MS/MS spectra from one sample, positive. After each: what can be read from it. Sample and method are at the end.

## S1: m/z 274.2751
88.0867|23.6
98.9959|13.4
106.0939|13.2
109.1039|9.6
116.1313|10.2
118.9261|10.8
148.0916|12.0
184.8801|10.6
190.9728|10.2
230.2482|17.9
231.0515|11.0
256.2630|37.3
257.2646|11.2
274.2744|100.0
Composition C16H36NO2+; not identified further. This scan alone may not settle the call. tR 337 s.

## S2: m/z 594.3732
67.9595|8.1
98.9998|7.7
104.1172|7.8
109.1070|7.3
115.0423|7.6
131.1193|7.9
184.0764|100.0
189.0786|8.1
265.2514|11.1 (C18H33O+)
308.2369|8.4 (C22H30N+)
408.8010|7.5
453.3179|29.9
502.2075|7.8
594.3729|7.6 (C29H57NO9P+ (precursor))
Tentative composition C29H57NO9P+. This scan alone may not settle the call. Confidence 0.72. tR 427 s.

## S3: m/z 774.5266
162.1140|8.8
163.0771|10.5
184.0764|100.0
193.0882|8.6
258.0731|9.8 (C7H17NO7P+)
390.2631|9.2 (C23H36NO4+)
405.3521|9.6 (C30H45+)
409.1509|9.9
463.2537|9.3
496.3314|8.9
515.3808|10.5
521.3911|8.6
756.5233|9.5
774.5184|8.8
Likely the lipid PS 35:2 (C41H76NO10P, [M+H]+). Confidence 0.74. tR 531 s.

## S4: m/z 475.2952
139.0776|8.6
140.0780|8.8
147.1183|13.5
165.9377|9.1
175.1152|9.2
203.0862|9.1 (C16H11+)
228.9203|10.2
246.2155|9.4
251.0473|100.0 (C12H12O4P+)
307.1085|95.0 (C16H20O4P+)
308.1069|11.1
358.9792|8.8
363.0280|10.2
363.1707|53.2 (C20H28O4P+)
Tentative composition C28H44O4P+. Class: Organic phosphoric acids and derivatives. Confidence 0.81. tR 521 s.
Chance of each structure for C28H43O4P [M+H]+: CC(C)(C)CC(C)(C)c1ccc(OP(=O)(O)Oc2ccc(C(C)(C)CC(C)(C)C)cc2)cc1, p=0.20; bis(4-tert-butylphenyl) 2-ethylhexyl phosphate, CCCCC(CC)COP(=O)(Oc1ccc(C(C)(C)C)cc1)Oc1ccc(C(C)(C)C)cc1, p=0.08; bis(2,4-ditert-butylphenyl) hydrogen phosphate, CC(C)(C)c1ccc(OP(=O)(O)Oc2ccc(C(C)(C)C)cc2C(C)(C)C)c(C(C)(C)C)c1, p=0.06; not listed, p=0.66

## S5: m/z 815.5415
138.0737|8.2
177.1234|8.2
184.0777|37.5
301.1399|13.7 (C11H26O7P+)
337.2773|9.4
341.2939|8.3
487.2856|9.6
512.8972|8.3
537.3933|100.0 (C28H58O7P+)
538.3954|63.5
539.3954|24.3 (C31H55O7+)
539.4371|8.8
546.3529|13.0
642.3738|8.8
Tentative composition C44H80O11P+. Another ion of the same compound would help confirm this. Confidence 0.64. tR 450 s.

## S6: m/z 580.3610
123.0471|8.3
125.0138|10.6
142.0302|8.3
166.0888|8.0
184.0764|100.0
185.0781|9.5
186.0766|9.8 (C8H12NO4+)
215.1956|9.1
305.0903|8.0
318.2245|8.3
323.2440|10.3 (C16H35O6+)
349.0643|10.3
458.1893|8.8
580.3585|11.9 (C28H55NO9P+ (precursor))
Tentative composition C28H55NO9P+. This scan alone may not settle the call. Confidence 0.79. tR 424 s.

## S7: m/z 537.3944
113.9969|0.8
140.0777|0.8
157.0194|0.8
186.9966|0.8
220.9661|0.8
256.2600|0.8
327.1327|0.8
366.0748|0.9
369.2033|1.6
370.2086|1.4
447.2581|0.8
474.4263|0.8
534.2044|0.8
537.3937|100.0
Tentative composition C35H53O4+. This scan alone may not settle the call. tR 544 s.

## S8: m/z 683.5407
86.1064|4.4
95.0936|4.0
184.0741|6.1
186.0791|4.2
231.1268|4.3
242.1431|5.2
351.2486|18.0 (C19H36NaO4+)
352.2497|7.0
353.2652|100.0 (C19H38NaO4+)
353.3500|4.6
354.2690|18.8
495.4019|10.7 (C28H56NaO5+)
496.4068|9.8
538.3959|4.4
Composition C38H76NaO8+; not identified further. This scan alone may not settle the call. Confidence 0.95. tR 511 s.

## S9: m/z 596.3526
98.9958|10.8 (C3HNO3+•)
109.9483|10.7
125.0082|10.0 (C2H5O6+)
139.0797|12.4
140.0707|10.7 (C7H10NO2+)
146.9952|11.5
184.0760|100.0
184.0988|20.1
313.2713|31.8
315.2878|12.2 (C19H39O3+)
322.2674|10.2
435.3091|13.0 (C26H43O5+)
457.2615|10.0
517.1462|9.8
Tentatively the lipid PC 20:1;O2 (C28H54NO10P, [M+H]+). This scan alone may not settle the call. Confidence 0.52. tR 421 s.

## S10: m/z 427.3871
57.0871|5.5
81.0805|6.3
85.0364|14.7
85.1059|5.9
90.1079|5.6
95.0937|8.0
104.1171|9.4
140.0730|6.9
324.3247|100.0 (C21H42NO+)
324.3752|10.0
325.3285|27.3
327.3054|6.2 (C24H39+)
425.1745|5.6
425.3303|6.4
Ion C25H51N2O3+, likely [M+H]+ of C25H50N2O3; structure open. This scan alone may not settle the call. Confidence 0.85. tR 446 s.
Chance of each structure for C25H50N2O3 [M+H]+: carboxymethyl-dimethyl-[3-(octadecanoylamino)propyl]azanium, CCCCCCCCCCCCCCCCCC(=O)NCCC[N+](C)(C)CC(=O)[O-], p=0.34; CC(C)CCCCCCCCCCCCCCC(=O)NCCC[N+](C)(C)CC(=O)[O-], p=0.06; not listed, p=0.60

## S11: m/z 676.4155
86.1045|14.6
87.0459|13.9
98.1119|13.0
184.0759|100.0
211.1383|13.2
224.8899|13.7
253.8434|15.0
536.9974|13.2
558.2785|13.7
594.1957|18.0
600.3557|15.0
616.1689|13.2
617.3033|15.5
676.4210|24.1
Tentative composition C34H63NO10P+. This scan alone may not settle the call. Some main peaks are unassigned, so the spectrum may be mixed. tR 428 s.

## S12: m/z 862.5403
104.1131|11.4
184.0765|100.0
185.0783|15.3
342.2087|10.5
347.2540|32.3
349.2285|26.7
372.2816|10.9
449.3610|11.2 (C28H49O4+)
537.3936|31.1 (C28H58O7P+)
538.3891|28.3 (C27H57NO7P+)
593.3624|10.9 (C26H58O12P+)
646.4069|15.3 (C33H61NO9P+)
726.4413|12.7
828.5364|10.7
Tentative composition C44H81NO13P+. This scan alone may not settle the call. Confidence 0.80. tR 495 s.

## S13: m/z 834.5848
184.0755|100.0
184.1160|12.0
237.1125|10.4 (C13H17O4+)
319.2228|11.1
534.5410|9.8
537.3939|26.6
538.4009|19.1 (C31H57NO4P+)
647.5134|10.1 (C39H69NO6+•)
676.4388|10.4
804.9509|10.1
830.5323|12.6
831.5594|15.6
832.5590|10.7
834.5821|43.8 (C44H85NO11P+ (precursor))
Tentative composition C44H85NO11P+. Confidence 0.50. tR 479 s.

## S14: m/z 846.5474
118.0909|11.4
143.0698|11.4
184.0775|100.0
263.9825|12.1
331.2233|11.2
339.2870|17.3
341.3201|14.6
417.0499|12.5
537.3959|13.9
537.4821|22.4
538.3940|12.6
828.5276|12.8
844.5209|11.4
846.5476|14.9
Tentative composition C44H81NO12P+. tR 477 s.

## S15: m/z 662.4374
91.0615|7.8
123.1244|9.3
125.0110|8.0
130.0973|9.8
155.0137|7.2
184.0765|100.0
185.0842|15.6 (C12H11NO+•)
231.1877|7.3
321.2438|7.8 (C20H33O3+)
336.2455|7.2
343.2236|8.2 (C15H36O6P+)
388.1107|8.8
496.4339|8.7 (C30H58NO4+)
662.4423|14.1 (C34H65NO9P+ (precursor))
Tentative composition C34H65NO9P+. Class: Glycerophospholipids. Confidence 0.74. tR 476 s.

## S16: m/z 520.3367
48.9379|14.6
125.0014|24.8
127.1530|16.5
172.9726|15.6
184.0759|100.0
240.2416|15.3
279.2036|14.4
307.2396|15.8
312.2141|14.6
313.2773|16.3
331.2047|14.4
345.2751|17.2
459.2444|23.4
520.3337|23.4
Composition C26H51NO7P+; not identified further. This scan alone may not settle the call. tR 401 s.

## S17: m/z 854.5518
150.0672|11.0
184.0768|100.0
185.0802|16.6
186.0958|11.7
335.1237|12.6 (C14H24O7P+)
337.1012|15.3
343.2604|12.5
537.3915|15.1
538.4011|21.9 (C31H57NO4P+)
668.4906|11.2
783.4625|11.9
795.4891|16.7
852.5387|21.2
854.5458|28.5
Tentative composition C46H81NO11P+. Confidence 0.64. tR 501 s.

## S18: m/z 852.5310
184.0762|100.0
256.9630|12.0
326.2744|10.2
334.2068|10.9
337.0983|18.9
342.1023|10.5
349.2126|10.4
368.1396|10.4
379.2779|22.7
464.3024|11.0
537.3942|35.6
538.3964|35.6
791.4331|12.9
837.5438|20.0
Tentative composition C44H80NNaO11P+. Another ion of the same compound would help confirm this. Confidence 0.62. tR 514 s.

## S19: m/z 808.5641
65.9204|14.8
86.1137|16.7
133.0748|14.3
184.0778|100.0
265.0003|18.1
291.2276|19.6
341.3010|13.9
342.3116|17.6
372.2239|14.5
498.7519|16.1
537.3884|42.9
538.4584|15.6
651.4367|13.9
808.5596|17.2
Tentative composition C42H83NO11P+. This scan alone may not settle the call. Some main peaks are unassigned, so the spectrum may be mixed. tR 481 s.

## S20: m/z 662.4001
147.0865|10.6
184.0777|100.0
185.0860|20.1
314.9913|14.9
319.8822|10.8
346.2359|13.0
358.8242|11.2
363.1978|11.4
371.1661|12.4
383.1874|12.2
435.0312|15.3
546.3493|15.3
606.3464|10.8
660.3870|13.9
Tentative composition C33H61NO10P+. This scan alone may not settle the call. tR 447 s.

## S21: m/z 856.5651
123.1220|9.4
163.0848|9.8
184.0757|100.0
184.1160|10.3
341.1471|9.5
343.2505|9.7
537.3917|24.0 (C28H58O7P+)
539.3918|12.7 (C31H55O7+)
746.4146|9.5
837.5101|10.4
852.5407|10.1
853.5466|13.3
854.5531|16.2
856.5609|15.0 (C46H83NO11P+ (precursor))
Tentatively the lipid PC 38:5;O3 (C46H82NO11P, [M+H]+). This scan alone may not settle the call. Confidence 0.70. tR 537 s.

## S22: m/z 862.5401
104.1182|16.2
184.0759|100.0
239.1217|12.7
349.2738|15.2 (C22H37O3+)
350.2725|24.3
451.1534|13.2
537.3964|15.9 (C28H57O9+)
569.3901|18.5
581.8038|17.6
593.3972|17.1 (C34H58O6P+)
593.4988|13.2 (C33H69O8+)
636.1823|13.9
641.3016|13.9
862.5365|14.8 (C44H81NO13P+ (precursor))
Tentative composition C44H81NO13P+. This scan alone may not settle the call. Confidence 0.76. tR 456 s.

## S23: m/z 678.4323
131.0966|8.2
163.0873|6.9
184.0764|100.0
185.0773|17.4
223.0960|6.7 (C12H15O4+)
274.1186|6.9 (C12H21NO4P+)
337.0985|11.4 (C20H18O3P+)
339.2039|6.8
343.2228|11.1 (C15H36O6P+)
379.2135|7.6
449.2677|7.2 (C22H42O7P+)
464.3924|7.3 (C25H54NO6+)
573.9380|7.4
678.4287|7.9 (C34H65NO10P+ (precursor))
Tentatively the lipid PS 28:1 (C34H64NO10P, [M+H]+). Confidence 0.57. tR 466 s.

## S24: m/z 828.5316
115.0669|8.0
123.1021|8.8
125.0415|8.9
169.1872|8.8
184.0757|100.0
339.2860|9.7
388.2235|8.4 (C19H35NO5P+)
405.2077|7.7 (C26H29O4+)
475.3321|7.7 (C29H48O3P+)
489.3587|7.5 (C30H49O5+)
537.4102|12.5
685.4532|11.4
762.9053|8.5
828.5326|12.8 (C44H79NO11P+ (precursor))
Tentative composition C44H79NO11P+. This scan alone may not settle the call. Confidence 0.82. tR 495 s.
Chance of each structure for C44H78NO11P [M+H]+: CCCCCC=CCC1C(=CC2OC2CCCC(=O)OC(COC(=O)CCCCCCCCCCCCCCC)COP(=O)([O-])OCC[N+](C)(C)C)C(=O)CC1O, p=0.27; not listed, p=0.73

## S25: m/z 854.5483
184.0750|100.0
239.1094|7.7
242.8120|7.7
337.1017|11.7
338.1011|9.6
345.1573|8.9
537.3959|22.4 (C35H53O4+)
539.3939|8.8 (C31H55O7+)
540.3983|7.9
573.1006|7.8
627.4633|8.3
851.5311|17.2
852.5198|8.9
854.5558|23.8 (C46H81NO11P+ (precursor))
Tentative composition C46H81NO11P+. This scan alone may not settle the call. Confidence 0.72. tR 530 s.

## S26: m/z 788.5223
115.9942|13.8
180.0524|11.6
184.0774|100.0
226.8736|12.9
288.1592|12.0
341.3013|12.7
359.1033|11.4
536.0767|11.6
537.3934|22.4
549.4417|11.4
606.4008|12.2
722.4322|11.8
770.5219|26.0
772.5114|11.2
Tentative composition C45H75NO8P+. tR 506 s.

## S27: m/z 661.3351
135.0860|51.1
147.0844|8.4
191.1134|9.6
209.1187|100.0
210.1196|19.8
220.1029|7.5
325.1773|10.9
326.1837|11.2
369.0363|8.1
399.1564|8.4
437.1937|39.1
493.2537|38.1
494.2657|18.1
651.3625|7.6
Tentative composition C39H49O9+. This scan alone may not settle the call. tR 373 s.

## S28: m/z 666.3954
60.9898|10.1
125.0083|10.7 (C2H5O6+)
126.0259|12.0
164.9379|10.7
184.0757|100.0
185.0784|19.7
284.2516|10.5
322.2735|20.4 (C20H36NO2+)
341.3072|12.2 (C24H39N+•)
345.1791|12.7 (C16H27NO7+•)
360.8985|10.1
525.3747|10.1
618.4034|10.1
666.3873|19.2
Tentative composition C32H61NO11P+. This scan alone may not settle the call. Confidence 0.72. tR 425 s.

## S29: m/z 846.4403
119.0927|18.3
135.0871|18.0
264.1306|8.2
281.1442|11.0
281.2066|8.6
360.2151|7.6 (C21H30NO4+)
415.2129|36.1 (C24H31O6+)
416.2184|9.2
417.2115|8.2 (C20H33O9+)
432.2339|17.4 (C31H30NO+)
433.2505|9.3 (C32H33O+)
437.1926|100.0 (C33H25O+)
437.2622|7.6
652.2913|8.6
Tentative composition C48H64NO12+. Another ion of the same compound would help confirm this. Confidence 0.74. tR 373 s.

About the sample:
Sample origin: Mus musculus
Instrument: maXis
Method: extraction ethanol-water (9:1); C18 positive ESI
Extract: ethanol-water (9:1)
Health: healthy
Genotype: germ free
Sex: female
Data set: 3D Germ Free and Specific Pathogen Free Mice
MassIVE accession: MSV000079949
